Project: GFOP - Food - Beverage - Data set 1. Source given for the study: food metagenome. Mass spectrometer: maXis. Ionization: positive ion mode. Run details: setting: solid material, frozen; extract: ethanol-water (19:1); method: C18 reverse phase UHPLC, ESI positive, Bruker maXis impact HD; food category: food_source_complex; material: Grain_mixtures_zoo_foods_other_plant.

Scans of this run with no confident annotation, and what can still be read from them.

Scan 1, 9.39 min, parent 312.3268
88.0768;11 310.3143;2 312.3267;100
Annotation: Likely formula C20H41NO ([M+H]+, ion C20H42NO+). This scan alone may not settle the call. (p = 0.92).
Structure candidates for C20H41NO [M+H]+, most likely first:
N-hexadecylbutanamide, CCCCCCCCCCCCCCCCNC(=O)CCC 0.07
N-hexadecyl-2-methylpropanamide, CCCCCCCCCCCCCCCCNC(=O)C(C)C 0.04
something else 0.89
Fragment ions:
88.0768 C4H10NO+
312.3267 C20H42NO+ precursor

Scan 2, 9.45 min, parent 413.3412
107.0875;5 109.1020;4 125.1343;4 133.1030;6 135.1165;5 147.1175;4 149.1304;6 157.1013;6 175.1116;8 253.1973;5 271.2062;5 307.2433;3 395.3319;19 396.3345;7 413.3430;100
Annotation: Likely formula C28H44O2 ([M+H]+, ion C28H45O2+). (p = 0.84).
Structure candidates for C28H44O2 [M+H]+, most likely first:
3beta-hydroxyergosta-8,24(28)-dien-7-one, C=C(CCC(C)C1CCC2C3=C(CCC21C)C1(C)CCC(O)CC1CC3=O)C(C)C 0.14
CC(C)C(C)C=CC(C)C1CCC2C3=CC(=O)C4CC(O)CCC4(C)C3CCC21C 0.04
something else 0.82
Fragment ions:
109.1020 C8H13+
135.1165 C10H15+
147.1175 C11H15+
157.1013 C12H13+
175.1116 C12H15O+
271.2062 C19H27O+
395.3319 C28H43O+ (H2O lost)
413.3430 C28H45O2+ precursor

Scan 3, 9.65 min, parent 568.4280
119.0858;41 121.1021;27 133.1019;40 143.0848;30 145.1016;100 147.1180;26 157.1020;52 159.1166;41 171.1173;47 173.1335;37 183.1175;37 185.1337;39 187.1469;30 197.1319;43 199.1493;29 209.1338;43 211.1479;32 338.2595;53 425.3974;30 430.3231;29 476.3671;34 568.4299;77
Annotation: By mass alone: 171.1173 C13H15+, 159.1166 C12H15+, 157.1020 C12H13+, 145.1016 C11H13+, 133.1019 C10H13+, 119.0858 C9H11+.

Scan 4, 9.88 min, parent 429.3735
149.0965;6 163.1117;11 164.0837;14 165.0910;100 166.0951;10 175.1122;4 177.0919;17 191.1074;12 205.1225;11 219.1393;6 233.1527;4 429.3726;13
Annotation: Likely formula C29H48O2 ([M+H]+, ion C29H49O2+). Class: Prenol lipids. (p = 0.74).
Structure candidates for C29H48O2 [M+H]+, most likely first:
C=C(C)CCCC(C)CCCC(C)CCCC1(C)CCc2c(C)c(O)c(C)c(C)c2O1 0.30
C=C(C)C(CCC(C)CCCC(C)C)CCC1(C)CCc2c(C)c(O)c(C)c(C)c2O1 0.03
something else 0.67
Fragment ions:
149.0965 C10H13O+
163.1117 C11H15O+
164.0837 C10H12O2+•
165.0910 C10H13O2+
175.1122 C12H15O+
177.0919 C11H13O2+
191.1074 C12H15O2+
205.1225 C13H17O2+
429.3726 C29H49O2+ precursor

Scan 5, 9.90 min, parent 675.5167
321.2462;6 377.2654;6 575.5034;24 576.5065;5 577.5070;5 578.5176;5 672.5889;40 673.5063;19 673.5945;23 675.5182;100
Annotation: Reads as inorganic or metal-containing ion. (p = 0.65)

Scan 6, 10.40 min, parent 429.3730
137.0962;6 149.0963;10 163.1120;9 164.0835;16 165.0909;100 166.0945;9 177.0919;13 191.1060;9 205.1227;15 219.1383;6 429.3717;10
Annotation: Likely formula C29H48O2 ([M+H]+, ion C29H49O2+). Class: Prenol lipids. (p = 0.74).
Structure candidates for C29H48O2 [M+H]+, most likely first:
C=C(C)CCCC(C)CCCC(C)CCCC1(C)CCc2c(C)c(O)c(C)c(C)c2O1 0.30
C=C(C)C(CCC(C)CCCC(C)C)CCC1(C)CCc2c(C)c(O)c(C)c(C)c2O1 0.03
something else 0.67
Fragment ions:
137.0962 C9H13O+
149.0963 C10H13O+
163.1120 C11H15O+
164.0835 C10H12O2+•
165.0909 C10H13O2+
177.0919 C11H13O2+
191.1060 C12H15O2+
205.1227 C13H17O2+
219.1383 C14H19O2+
429.3717 C29H49O2+ precursor

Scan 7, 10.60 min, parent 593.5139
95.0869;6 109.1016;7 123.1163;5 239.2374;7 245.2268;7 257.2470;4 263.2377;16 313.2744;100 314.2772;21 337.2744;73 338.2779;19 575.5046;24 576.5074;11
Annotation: Ion formula probably C37H69O5+.
Fragment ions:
109.1016 C8H13+
123.1163 C9H15+
239.2374 C16H31O+
245.2268 C18H29+
257.2470 C16H33O2+
263.2377 C18H31O+
313.2744 C19H37O3+
337.2744 C21H37O3+
575.5046 C37H67O4+ (H2O lost)

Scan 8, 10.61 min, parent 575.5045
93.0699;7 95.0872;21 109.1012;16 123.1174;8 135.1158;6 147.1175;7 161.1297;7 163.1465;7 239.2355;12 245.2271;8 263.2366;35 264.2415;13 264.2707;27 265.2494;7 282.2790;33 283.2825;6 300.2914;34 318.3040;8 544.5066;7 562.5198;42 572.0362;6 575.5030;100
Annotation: Ion formula probably C37H67O4+. Much of the strong signal is not assigned to this ion.

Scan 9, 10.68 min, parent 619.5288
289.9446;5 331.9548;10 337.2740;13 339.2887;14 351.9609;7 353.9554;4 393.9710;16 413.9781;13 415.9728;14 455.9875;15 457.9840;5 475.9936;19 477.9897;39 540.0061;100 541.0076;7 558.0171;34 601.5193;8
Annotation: Composition C39H71O5+; not identified further. Much of the strong signal is not assigned to this ion.

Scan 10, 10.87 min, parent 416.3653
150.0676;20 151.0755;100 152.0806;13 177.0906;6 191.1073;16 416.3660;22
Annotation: Candidate ion formulas, none certain: C24H51NO2P+, score 0.14.

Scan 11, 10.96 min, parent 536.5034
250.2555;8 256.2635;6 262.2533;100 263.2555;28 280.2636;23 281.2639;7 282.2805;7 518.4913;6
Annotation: A weak lead: Cer 34:2;O2, C34H65NO3, [M+H]+. (p = 0.53).
Fragment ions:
256.2635 C16H34NO+
262.2533 C18H32N+
280.2636 C18H34NO+
282.2805 C18H36NO+

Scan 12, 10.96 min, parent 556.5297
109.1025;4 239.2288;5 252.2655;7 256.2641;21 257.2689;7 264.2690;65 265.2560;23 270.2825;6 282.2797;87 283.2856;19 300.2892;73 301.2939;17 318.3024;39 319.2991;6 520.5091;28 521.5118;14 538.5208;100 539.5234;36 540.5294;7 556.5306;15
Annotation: Probably Cer 34:0;O3, C34H69NO4, as [M+H]+. (p = 0.80).
Fragment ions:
256.2641 C16H34NO+
264.2690 C18H34N+
282.2797 C18H36NO+
300.2892 C18H38NO2+
520.5091 C34H66NO2+ (2 H2O lost)
538.5208 C34H68NO3+ (H2O lost)
556.5306 C34H70NO4+ precursor

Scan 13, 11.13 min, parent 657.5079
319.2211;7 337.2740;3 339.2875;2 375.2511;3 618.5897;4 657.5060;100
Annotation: Ion formula probably C39H70NaO6+. This scan alone may not settle the call.

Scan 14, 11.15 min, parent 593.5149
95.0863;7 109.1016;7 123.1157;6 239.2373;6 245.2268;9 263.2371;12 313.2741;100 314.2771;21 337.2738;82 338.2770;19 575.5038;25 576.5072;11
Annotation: Ion formula probably C37H69O5+.
Fragment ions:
95.0863 C7H11+
109.1016 C8H13+
239.2373 C16H31O+
245.2268 C18H29+
263.2371 C18H31O+
313.2741 C19H37O3+
337.2738 C21H37O3+
575.5038 C37H67O4+ (H2O lost)

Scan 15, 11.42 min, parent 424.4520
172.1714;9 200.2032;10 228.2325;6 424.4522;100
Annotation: Composition C28H58NO+; not identified further. This scan alone may not settle the call.
